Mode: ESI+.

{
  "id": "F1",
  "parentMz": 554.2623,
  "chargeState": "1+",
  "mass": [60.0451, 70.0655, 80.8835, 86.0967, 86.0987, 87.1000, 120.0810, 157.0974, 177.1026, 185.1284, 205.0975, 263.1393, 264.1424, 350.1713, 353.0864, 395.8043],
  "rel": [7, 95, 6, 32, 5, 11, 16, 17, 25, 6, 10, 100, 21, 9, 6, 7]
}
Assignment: Likely NCC(=O)NC(Cc1ccccc1)C(=O)NC(CO)C(=O)N1CCCC1C(=O)NC(Cc1ccccc1)C(=O)O or a close isomer (C28H35N5O7, [M+H]+). Likely class: Polypeptides. Retention 179 s.
Ranked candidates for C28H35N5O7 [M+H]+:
  NCC(=O)NC(Cc1ccccc1)C(=O)NC(CO)C(=O)N1CCCC1C(=O)NC(Cc1ccccc1)C(=O)O (73%)
  not listed (27%)

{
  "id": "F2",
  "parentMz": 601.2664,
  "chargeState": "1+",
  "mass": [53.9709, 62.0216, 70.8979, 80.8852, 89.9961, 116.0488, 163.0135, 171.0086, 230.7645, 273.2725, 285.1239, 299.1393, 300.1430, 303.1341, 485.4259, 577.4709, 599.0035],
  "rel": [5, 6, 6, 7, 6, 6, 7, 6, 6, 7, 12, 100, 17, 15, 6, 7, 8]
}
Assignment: Likely formula C33H36N4O7 ([M+H]+, ion C33H37N4O7+). Likely class: Tetrapyrroles and derivatives. A better scan would help confirm this. Retention 252 s.
Ranked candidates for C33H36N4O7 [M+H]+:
  C=CC1=C(C)C(=Cc2[nH]c(Cc3[nH]c(C=C4NC(=O)C(C)=C4C=C)c(C)c3CCC(=O)O)c(CCC(=O)O)c2C)[NH+]([O-])C1=O (4%)
  C=CC1=C(C)C(=Cc2[nH]c(Cc3[nH]c(C4OC45NC(=O)C(C)=C5C=C)c(C)c3CCC(=O)O)c(CCC(=O)O)c2C)NC1=O (3%)
  C=CC1=C(C)C(=Cc2[nH]c(Cc3[nH]c(C=C4NC(=O)C(C)=C4C4CO4)c(C)c3CCC(=O)O)c(CCC(=O)O)c2C)NC1=O (in silico) (3%)
  not listed (90%)

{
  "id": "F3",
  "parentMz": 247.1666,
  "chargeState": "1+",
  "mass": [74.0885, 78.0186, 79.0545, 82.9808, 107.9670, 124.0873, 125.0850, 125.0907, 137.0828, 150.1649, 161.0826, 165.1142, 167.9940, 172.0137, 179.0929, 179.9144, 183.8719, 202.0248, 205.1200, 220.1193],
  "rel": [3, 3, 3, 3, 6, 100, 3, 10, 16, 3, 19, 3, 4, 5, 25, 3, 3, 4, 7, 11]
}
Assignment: Best ion formula, uncertain: C12H19N6+. A better scan would help confirm this. Retention 443 s.

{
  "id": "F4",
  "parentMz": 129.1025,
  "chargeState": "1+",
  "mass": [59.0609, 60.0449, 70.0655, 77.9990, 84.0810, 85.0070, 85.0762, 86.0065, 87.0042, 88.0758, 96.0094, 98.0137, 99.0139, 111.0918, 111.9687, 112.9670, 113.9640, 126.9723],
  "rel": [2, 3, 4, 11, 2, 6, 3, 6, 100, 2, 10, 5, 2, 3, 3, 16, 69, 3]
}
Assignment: Best ion formula, uncertain: C6H13N2O+. Another ion of the same compound would help confirm this. Much of the strong signal is not assigned to this ion. Retention 499 s.

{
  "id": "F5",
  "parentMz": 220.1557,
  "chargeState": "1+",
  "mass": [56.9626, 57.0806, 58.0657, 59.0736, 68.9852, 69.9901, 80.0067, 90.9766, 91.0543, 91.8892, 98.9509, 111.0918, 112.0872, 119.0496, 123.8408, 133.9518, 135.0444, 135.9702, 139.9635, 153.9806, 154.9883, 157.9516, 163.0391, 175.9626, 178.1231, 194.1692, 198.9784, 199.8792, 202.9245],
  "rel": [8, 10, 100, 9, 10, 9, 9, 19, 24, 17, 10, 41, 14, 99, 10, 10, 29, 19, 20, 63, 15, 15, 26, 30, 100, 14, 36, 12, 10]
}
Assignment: Best ion formula, uncertain: C11H18N5+. Another ion of the same compound would help confirm this. Much of the strong signal is not assigned to this ion. Retention 499 s.
